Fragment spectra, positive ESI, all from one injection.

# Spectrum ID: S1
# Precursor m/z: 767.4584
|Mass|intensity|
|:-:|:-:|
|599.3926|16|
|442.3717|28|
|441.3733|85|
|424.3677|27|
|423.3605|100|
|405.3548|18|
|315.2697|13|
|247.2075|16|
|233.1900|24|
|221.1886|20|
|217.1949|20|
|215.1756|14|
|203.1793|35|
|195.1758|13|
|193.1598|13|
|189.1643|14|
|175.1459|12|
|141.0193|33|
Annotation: Formula: undetermined. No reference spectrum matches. Observed at 331 s.

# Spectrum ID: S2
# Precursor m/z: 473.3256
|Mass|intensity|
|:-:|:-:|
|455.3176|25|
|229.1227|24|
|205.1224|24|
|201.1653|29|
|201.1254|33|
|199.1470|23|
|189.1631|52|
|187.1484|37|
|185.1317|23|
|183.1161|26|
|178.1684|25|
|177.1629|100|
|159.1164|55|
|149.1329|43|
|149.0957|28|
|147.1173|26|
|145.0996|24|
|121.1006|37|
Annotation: C29H45O5+; most likely C29H44O5 as [M+H]+. No structure assigned. (p = 0.88). Observed at 335 s.
Annotated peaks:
- 121.1006: C9H13+
- 147.1173: C11H15+
- 149.0957: C10H13O+
- 149.1329: C11H17+
- 159.1164: C12H15+
- 177.1629: C13H21+
- 183.1161: C14H15+
- 185.1317: C14H17+
- 187.1484: C14H19+
- 189.1631: C14H21+
- 199.1470: C15H19+
- 205.1224: C13H17O2+
- 229.1227: C15H17O2+

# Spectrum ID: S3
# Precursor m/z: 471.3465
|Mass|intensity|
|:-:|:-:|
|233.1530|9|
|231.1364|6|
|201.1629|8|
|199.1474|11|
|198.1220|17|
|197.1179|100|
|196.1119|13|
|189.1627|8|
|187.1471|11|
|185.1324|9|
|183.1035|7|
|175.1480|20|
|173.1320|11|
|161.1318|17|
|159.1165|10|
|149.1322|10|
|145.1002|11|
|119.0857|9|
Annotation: C30H47O4+; most likely C30H46O4 as [M+H]+. No structure assigned. (p = 0.87). Observed at 340 s.
Annotated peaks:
- 119.0857: C9H11+
- 145.1002: C11H13+
- 149.1322: C11H17+
- 159.1165: C12H15+
- 161.1318: C12H17+
- 173.1320: C13H17+
- 175.1480: C13H19+
- 185.1324: C14H17+
- 187.1471: C14H19+
- 189.1627: C14H21+
- 197.1179: C11H17O3+
- 199.1474: C15H19+
- 201.1629: C15H21+
- 233.1530: C15H21O2+

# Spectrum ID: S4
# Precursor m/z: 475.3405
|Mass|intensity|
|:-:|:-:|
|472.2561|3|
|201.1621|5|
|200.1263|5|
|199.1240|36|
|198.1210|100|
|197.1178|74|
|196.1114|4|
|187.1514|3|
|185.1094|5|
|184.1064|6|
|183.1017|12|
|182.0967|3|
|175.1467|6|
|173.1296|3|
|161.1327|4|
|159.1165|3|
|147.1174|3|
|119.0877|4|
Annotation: Composition C29H47O5+; not identified further. This scan alone may not settle the call. Some main peaks are unassigned, so the spectrum may be mixed. Observed at 343 s.

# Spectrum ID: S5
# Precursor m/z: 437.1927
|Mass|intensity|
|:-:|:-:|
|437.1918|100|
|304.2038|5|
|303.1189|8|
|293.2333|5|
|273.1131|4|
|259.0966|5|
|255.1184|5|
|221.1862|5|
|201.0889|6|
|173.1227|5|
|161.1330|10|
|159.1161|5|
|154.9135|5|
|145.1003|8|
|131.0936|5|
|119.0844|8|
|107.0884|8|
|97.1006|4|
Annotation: Tentative composition C24H30NaO6+. Observed at 345 s.

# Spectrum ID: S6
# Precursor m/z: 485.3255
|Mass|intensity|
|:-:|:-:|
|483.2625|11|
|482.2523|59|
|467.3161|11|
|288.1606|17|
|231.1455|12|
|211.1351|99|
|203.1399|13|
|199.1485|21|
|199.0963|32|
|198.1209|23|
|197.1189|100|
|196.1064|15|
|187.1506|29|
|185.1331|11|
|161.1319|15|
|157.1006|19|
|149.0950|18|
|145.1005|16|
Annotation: Composition C30H45O5+; not identified further. This scan alone may not settle the call. Some main peaks are unassigned, so the spectrum may be mixed. Observed at 351 s.

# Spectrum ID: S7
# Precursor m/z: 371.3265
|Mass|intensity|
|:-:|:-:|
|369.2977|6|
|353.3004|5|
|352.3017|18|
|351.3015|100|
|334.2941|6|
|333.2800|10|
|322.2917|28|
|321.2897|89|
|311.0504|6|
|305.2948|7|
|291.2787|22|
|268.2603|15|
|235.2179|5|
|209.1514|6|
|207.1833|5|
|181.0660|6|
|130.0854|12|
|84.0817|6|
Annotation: Tentative composition C21H43N2O3+. Observed at 352 s.

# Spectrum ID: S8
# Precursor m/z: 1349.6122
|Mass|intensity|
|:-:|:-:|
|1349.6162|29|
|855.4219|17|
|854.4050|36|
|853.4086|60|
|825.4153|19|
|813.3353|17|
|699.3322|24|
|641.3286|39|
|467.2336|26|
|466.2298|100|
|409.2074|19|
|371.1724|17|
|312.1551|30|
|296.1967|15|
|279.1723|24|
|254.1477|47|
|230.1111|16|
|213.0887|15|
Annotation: Formula: undetermined. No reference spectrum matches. Observed at 354 s.

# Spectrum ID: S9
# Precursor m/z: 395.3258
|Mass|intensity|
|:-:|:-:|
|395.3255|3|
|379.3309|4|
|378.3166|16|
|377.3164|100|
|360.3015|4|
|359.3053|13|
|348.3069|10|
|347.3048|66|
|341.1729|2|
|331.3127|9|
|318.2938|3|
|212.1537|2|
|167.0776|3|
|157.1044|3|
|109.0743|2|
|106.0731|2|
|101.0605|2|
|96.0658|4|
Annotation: Tentative composition C23H43N2O3+. This scan alone may not settle the call. (p = 0.85). Observed at 365 s.
Annotated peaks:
- 347.3048: C22H39N2O+ loss of CH4O2
- 359.3053: C23H39N2O+ loss of 2 H2O
- 377.3164: C23H41N2O2+ loss of H2O
- 395.3255: C23H43N2O3+ precursor

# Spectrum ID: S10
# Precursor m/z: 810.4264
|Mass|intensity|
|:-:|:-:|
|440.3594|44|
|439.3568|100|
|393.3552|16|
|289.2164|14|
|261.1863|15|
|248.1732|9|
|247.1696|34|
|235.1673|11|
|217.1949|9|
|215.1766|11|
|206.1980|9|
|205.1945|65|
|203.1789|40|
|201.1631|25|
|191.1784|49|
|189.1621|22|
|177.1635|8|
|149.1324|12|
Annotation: Tentative composition C41H64NO15+. (p = 0.62). Observed at 366 s.
Chance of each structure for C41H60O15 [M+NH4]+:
- Betavulgaroside II, CC1(C)CCC2(C(=O)O)CCC3(C)C(=CCC4C5(C)CCC(OC6OC(C(=O)O)C7OC(O)(C(=O)O)C(OCC(=O)O)OC7C6O)C(C)(C)C5CCC43C)C2C1 0.19
- CC1(C)CCC2(C(=O)OC3OC(C(=O)O)C(O)C(O)C3O)CCC3(C)C(=CCC4C5(C)CCC(OC6OC(C(=O)O)C(=O)OC6O)C(C)(C)C5CCC43C)C2C1 (in silico) 0.03
- not listed 0.78
Annotated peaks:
- 149.1324: C11H17+
- 177.1635: C13H21+
- 191.1784: C14H23+
- 201.1631: C15H21+
- 203.1789: C15H23+
- 205.1945: C15H25+
- 217.1949: C16H25+
- 247.1696: C16H23O2+
- 289.2164: C19H29O2+
- 439.3568: C30H47O2+

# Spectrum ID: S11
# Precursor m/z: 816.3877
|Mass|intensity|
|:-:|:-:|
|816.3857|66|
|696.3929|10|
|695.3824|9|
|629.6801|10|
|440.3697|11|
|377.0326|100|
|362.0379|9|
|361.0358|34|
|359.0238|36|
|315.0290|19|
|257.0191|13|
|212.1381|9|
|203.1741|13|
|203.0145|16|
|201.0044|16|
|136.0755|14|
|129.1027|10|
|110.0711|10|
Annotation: Fragments with one fitting formula: 136.0755 C8H10NO+, 129.1027 C6H13N2O+, 110.0711 C5H8N3+. Formula: undetermined. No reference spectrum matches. Observed at 368 s.

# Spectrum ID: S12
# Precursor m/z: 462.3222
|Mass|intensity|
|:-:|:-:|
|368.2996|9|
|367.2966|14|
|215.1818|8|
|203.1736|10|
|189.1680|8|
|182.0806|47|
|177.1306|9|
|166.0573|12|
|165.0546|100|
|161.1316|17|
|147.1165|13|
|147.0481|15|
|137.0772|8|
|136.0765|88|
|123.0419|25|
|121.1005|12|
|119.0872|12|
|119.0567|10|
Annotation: Tentative composition C27H44NO5+. This scan alone may not settle the call. (p = 0.78). Observed at 368 s.
Chance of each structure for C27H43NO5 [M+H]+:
- CCCCCCCCCCCCCCCC(=O)CC(=O)NC(Cc1ccc(O)cc1)C(=O)O 0.08
- CCCCCCCCC(=O)CCCCCCCCC(=O)NC(Cc1ccc(O)cc1)C(=O)O (in silico) 0.03
- not listed 0.89
Annotated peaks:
- 121.1005: C9H13+
- 136.0765: C8H10NO+
- 147.1165: C11H15+
- 161.1316: C12H17+
- 165.0546: C9H9O3+
- 182.0806: C9H12NO3+

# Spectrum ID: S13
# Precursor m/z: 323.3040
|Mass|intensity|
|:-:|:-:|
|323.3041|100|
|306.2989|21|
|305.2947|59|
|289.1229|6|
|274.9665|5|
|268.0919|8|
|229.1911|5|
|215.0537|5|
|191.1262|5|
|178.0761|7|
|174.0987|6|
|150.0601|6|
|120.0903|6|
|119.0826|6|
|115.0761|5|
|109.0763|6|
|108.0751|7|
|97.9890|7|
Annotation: Losses from the precursor: H2O to 305.2947. Fragments with one fitting formula: 109.0763 C6H9N2+. Formula: undetermined. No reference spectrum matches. Observed at 374 s.

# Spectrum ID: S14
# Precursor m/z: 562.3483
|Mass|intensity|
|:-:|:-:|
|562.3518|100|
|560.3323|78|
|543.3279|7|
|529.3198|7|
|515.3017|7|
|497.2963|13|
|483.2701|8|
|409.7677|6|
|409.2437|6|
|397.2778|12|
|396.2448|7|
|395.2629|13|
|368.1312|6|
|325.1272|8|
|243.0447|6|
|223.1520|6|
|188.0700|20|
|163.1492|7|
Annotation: Tentative composition C33H49NNaO5+. This scan alone may not settle the call. Observed at 377 s.

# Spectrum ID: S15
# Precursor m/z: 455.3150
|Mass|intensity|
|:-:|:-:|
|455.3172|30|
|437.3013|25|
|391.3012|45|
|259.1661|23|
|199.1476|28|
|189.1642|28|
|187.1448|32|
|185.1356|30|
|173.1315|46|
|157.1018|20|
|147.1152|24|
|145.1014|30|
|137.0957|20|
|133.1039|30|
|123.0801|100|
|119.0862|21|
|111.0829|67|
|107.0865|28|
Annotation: Composition C29H43O4+; not identified further. Observed at 378 s.

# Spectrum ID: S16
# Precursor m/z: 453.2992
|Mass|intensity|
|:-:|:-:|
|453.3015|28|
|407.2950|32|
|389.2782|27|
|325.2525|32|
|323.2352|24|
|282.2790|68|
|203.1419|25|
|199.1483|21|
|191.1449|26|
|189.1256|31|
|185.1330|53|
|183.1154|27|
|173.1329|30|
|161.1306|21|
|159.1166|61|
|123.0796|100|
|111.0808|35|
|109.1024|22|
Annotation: C29H41O4+; most likely C29H40O4 as [M+H]+. No structure assigned. Observed at 380 s.

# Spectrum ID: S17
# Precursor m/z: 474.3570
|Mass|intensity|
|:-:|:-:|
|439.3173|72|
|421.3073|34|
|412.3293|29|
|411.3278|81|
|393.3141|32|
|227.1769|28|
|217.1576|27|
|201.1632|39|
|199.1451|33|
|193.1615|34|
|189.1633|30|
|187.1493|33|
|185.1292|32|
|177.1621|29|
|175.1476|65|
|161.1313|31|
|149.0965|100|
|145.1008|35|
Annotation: Composition C29H48NO4+; not identified further. This scan alone may not settle the call. Observed at 383 s.

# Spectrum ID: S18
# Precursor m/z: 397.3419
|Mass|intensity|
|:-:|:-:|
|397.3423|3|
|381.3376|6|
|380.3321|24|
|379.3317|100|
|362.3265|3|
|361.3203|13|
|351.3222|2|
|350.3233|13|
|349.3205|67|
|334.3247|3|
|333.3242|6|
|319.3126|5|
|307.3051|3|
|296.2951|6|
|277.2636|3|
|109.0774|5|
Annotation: A weak lead: FA 18:1 amide of ornithine, C23H44N2O3, [M+H]+. This scan alone may not settle the call. (p = 0.60). Observed at 385 s.
Annotated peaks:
- 296.2951: C19H38NO+
- 349.3205: C22H41N2O+ loss of CH4O2
- 361.3203: C23H41N2O+ loss of 2 H2O
- 379.3317: C23H43N2O2+ loss of H2O
- 397.3423: C23H45N2O3+ precursor

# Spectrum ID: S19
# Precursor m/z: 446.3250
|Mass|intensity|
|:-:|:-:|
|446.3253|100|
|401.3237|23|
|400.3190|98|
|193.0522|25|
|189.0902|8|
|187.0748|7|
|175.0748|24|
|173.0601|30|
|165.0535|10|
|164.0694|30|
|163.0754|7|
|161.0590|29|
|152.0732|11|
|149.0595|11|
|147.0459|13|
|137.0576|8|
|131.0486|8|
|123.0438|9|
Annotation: Composition C27H44NO4+; not identified further. Observed at 395 s.

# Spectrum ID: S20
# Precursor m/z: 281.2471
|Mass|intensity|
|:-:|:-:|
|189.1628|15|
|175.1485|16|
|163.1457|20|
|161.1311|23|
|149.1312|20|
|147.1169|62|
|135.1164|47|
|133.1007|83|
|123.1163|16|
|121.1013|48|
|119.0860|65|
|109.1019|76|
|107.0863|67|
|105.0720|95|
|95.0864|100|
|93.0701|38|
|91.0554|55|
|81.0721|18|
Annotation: Composition C18H33O2+; not identified further. Class: Fatty Acyls. This scan alone may not settle the call. (p = 0.98). Observed at 398 s.
Annotated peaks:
- 93.0701: C7H9+
- 95.0864: C7H11+
- 107.0863: C8H11+
- 109.1019: C8H13+
- 119.0860: C9H11+
- 121.1013: C9H13+
- 123.1163: C9H15+
- 133.1007: C10H13+
- 135.1164: C10H15+
- 147.1169: C11H15+

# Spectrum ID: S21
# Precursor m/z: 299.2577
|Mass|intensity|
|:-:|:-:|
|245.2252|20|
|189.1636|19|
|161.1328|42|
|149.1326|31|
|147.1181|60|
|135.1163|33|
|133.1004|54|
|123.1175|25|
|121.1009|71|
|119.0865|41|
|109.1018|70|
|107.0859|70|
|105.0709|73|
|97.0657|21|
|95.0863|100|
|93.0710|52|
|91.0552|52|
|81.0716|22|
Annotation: Composition C18H35O3+; not identified further. This scan alone may not settle the call. (p = 0.98). Observed at 398 s.
Annotated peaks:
- 95.0863: C7H11+
- 97.0657: C6H9O+
- 107.0859: C8H11+
- 109.1018: C8H13+
- 121.1009: C9H13+
- 123.1175: C9H15+
- 133.1004: C10H13+
- 135.1163: C10H15+
- 149.1326: C11H17+
- 161.1328: C12H17+
- 245.2252: C18H29+ loss of 3 H2O

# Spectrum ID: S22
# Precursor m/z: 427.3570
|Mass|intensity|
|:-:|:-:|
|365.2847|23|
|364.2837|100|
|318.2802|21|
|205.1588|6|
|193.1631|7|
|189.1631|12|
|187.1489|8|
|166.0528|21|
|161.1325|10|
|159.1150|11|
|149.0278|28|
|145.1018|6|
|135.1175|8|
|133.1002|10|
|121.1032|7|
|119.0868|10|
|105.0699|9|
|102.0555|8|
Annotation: Composition C29H47O2+; not identified further. This scan alone may not settle the call. Some main peaks are unassigned, so the spectrum may be mixed. Observed at 402 s.

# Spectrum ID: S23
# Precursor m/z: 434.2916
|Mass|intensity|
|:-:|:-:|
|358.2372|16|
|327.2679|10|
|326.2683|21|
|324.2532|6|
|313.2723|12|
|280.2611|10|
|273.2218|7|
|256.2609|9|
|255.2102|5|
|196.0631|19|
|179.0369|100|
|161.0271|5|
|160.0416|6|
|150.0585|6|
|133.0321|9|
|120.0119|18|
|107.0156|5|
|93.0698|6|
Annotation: Tentatively CCCCCCCCCCCCCCCC(=O)NC(CSCC(O)CO)C(=O)O or a related isomer (C22H43NO5S, [M+H]+). Class: Carboxylic acids and derivatives. (p = 0.64). Observed at 416 s.
Chance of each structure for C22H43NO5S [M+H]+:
- CCCCCCCCCCCCCCCC(=O)NC(CSCC(O)CO)C(=O)O 0.64
- CCCCCCCCCCCCCCCC(=O)NC(CSC(CO)CO)C(=O)O 0.05
- not listed 0.31
Annotated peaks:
- 93.0698: C7H9+
- 107.0156: C3H7O2S+
- 120.0119: C3H6NO2S+
- 133.0321: C5H9O2S+
- 150.0585: C5H12NO2S+
- 160.0416: C6H10NO2S+
- 161.0271: C6H9O3S+
- 179.0369: C6H11O4S+
- 196.0631: C6H14NO4S+
- 255.2102: C19H27+
- 273.2218: C19H29O+
- 324.2532: C19H34NO3+
- 326.2683: C19H36NO3+

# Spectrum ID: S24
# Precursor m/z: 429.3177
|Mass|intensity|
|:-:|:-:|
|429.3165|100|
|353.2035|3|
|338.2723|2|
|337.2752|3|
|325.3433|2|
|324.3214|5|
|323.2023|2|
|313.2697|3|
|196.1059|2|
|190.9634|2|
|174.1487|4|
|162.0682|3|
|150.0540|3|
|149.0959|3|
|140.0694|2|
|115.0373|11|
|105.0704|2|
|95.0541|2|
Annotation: Fragments with one fitting formula: 174.1487 C9H20NO2+, 149.0959 C10H13O+, 105.0704 C8H9+. Formula: undetermined. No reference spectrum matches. Observed at 420 s.

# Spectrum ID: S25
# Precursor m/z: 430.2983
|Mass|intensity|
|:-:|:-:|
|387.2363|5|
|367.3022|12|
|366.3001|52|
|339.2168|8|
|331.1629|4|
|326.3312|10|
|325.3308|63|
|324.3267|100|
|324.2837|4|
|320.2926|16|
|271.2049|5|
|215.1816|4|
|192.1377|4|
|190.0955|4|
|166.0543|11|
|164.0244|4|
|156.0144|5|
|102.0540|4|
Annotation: Tentative composition C23H44NO4S+. (p = 0.80). Observed at 427 s.
Annotated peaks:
- 102.0540: C4H8NO2+
- 324.3267: C21H42NO+
- 366.3001: C22H40NO3+ loss of CH4OS

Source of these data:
Species: Mus musculus
Instrument: impact
Study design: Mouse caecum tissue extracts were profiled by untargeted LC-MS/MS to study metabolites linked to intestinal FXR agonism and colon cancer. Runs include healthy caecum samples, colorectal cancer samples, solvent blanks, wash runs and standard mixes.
Health: healthy
Material: caecum tissue
Extract: methanol-water (1:1)
Method: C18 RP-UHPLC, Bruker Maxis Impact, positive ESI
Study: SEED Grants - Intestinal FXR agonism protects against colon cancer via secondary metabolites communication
